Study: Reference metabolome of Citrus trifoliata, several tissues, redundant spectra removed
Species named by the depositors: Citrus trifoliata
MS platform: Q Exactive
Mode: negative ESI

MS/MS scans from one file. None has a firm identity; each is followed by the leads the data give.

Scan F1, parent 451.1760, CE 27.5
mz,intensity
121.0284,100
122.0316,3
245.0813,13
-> Ion C26H27O7-, likely [M-H]- of C26H28O7; structure open.

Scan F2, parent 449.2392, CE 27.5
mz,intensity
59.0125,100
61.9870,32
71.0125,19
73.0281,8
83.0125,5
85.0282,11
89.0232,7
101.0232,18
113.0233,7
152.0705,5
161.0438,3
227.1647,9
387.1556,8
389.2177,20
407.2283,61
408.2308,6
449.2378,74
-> Best ion formula, uncertain: C21H37O10-. This spectrum alone may not be enough to confirm it.

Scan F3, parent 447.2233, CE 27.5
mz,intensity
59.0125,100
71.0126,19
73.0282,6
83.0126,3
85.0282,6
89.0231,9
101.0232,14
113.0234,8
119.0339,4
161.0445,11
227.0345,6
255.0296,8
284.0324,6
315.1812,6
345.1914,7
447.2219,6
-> Best ion formula, uncertain: C21H35O10-. This spectrum alone may not be enough to confirm it.

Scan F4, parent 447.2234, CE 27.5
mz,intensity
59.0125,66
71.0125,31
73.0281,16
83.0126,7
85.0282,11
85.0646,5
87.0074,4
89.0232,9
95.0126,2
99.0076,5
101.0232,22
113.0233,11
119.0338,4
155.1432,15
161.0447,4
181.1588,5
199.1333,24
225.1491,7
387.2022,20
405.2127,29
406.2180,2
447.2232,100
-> Best ion formula, uncertain: C21H35O10-. This spectrum alone may not be enough to confirm it.

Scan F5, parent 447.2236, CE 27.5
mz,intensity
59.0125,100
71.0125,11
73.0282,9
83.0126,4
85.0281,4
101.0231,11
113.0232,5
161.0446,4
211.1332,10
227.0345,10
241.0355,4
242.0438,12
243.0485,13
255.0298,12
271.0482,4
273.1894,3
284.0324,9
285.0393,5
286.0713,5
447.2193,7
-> Best ion formula, uncertain: C21H35O10-. This spectrum alone may not be enough to confirm it.

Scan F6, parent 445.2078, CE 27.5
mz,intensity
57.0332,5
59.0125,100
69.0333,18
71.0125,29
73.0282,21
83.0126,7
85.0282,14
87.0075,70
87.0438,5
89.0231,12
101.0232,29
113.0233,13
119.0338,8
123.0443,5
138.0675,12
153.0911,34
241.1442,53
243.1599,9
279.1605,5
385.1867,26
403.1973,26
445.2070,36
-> Ion formula C21H33O10-; adduct and structure open.

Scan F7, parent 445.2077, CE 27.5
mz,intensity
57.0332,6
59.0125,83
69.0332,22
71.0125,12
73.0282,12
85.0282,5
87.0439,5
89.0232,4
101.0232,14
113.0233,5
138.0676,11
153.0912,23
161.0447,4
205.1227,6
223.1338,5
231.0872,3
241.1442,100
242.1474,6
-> Ion C21H33O10-, likely [M-H]- of C21H34O10; structure open.

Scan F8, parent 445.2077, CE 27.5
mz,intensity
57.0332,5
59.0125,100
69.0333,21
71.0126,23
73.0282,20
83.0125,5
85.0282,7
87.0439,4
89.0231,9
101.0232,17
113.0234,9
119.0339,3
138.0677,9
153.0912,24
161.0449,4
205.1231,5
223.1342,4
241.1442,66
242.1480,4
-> Ion C21H33O10-, likely [M-H]- of C21H34O10; structure open.

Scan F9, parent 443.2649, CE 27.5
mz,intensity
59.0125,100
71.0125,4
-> Best ion formula, uncertain: C23H39O8-. This spectrum alone may not be enough to confirm it.

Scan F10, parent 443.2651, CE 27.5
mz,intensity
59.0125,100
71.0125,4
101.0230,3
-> Best ion formula, uncertain: C23H39O8-. This spectrum alone may not be enough to confirm it.

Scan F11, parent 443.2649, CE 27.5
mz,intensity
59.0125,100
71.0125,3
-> Best ion formula, uncertain: C23H39O8-. This spectrum alone may not be enough to confirm it.

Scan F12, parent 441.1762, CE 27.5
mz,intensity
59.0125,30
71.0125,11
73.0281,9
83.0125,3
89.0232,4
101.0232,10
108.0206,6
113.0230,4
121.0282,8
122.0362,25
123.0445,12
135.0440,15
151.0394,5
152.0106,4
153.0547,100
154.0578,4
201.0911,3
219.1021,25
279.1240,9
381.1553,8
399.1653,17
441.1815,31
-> Precursor loses C2H2O to 399.1653. Low-mass fragments fit 122.0362 C5H4N3O-, 108.0206 C4H2N3O-.

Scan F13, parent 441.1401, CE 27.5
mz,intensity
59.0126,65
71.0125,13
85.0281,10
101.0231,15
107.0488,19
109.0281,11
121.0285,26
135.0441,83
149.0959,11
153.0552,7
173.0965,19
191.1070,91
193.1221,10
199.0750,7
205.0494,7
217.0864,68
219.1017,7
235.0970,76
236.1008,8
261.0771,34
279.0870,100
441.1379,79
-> Precursor loses C6H10O5 to 279.0870, C6H12O6 to 261.0771.

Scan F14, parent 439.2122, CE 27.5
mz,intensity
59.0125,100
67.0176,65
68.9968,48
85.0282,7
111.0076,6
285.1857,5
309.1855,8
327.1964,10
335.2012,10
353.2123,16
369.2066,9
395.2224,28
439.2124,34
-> Best ion formula, uncertain: C26H31O6-.

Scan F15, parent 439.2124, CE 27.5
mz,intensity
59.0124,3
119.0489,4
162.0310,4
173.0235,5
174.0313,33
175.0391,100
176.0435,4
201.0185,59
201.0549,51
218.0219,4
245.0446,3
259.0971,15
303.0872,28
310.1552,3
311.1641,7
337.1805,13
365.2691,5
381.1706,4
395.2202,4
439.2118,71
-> Ion formula C26H31O6-; adduct and structure open.

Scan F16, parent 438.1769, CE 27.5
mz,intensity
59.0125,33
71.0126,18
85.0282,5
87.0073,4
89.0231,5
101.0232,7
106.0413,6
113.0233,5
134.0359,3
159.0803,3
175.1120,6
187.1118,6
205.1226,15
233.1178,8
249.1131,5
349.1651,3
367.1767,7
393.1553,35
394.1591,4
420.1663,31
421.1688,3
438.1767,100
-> Precursor loses H2O to 420.1663, CH3NO to 393.1553. Low-mass fragments fit 134.0359 C6H4N3O-, 106.0413 C5H4N3-.

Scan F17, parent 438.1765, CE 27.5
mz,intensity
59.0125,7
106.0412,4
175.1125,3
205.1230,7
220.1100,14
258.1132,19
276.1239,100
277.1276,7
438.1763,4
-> Ion C21H28NO9-, likely [M-H]- of C21H29NO9; structure open. Confidence 0.83.
Peak assignments: 438.1763: C21H28NO9- precursor; 276.1239: C15H18NO4-; 258.1132: C15H16NO3-; 220.1100: C13H16O3-•; 205.1230: C13H17O2-

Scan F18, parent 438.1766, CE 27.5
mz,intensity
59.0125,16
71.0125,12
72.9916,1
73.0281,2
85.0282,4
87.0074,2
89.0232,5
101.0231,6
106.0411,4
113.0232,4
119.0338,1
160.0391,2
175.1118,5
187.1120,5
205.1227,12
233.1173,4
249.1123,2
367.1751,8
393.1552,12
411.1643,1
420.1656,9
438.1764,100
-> Precursor loses H2O to 420.1656, CH3NO to 393.1552. Low-mass fragments fit 106.0411 C5H4N3-.

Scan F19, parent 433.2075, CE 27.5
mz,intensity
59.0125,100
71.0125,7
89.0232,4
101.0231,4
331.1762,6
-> Ion formula C20H33O10-; adduct and structure open.

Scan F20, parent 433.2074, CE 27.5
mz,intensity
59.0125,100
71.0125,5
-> Ion formula C20H33O10-; adduct and structure open.

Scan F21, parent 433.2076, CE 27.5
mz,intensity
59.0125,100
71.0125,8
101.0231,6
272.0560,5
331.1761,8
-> Ion formula C20H33O10-; adduct and structure open.

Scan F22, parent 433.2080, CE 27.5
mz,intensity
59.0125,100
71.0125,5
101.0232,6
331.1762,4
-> Ion formula C20H33O10-; adduct and structure open.
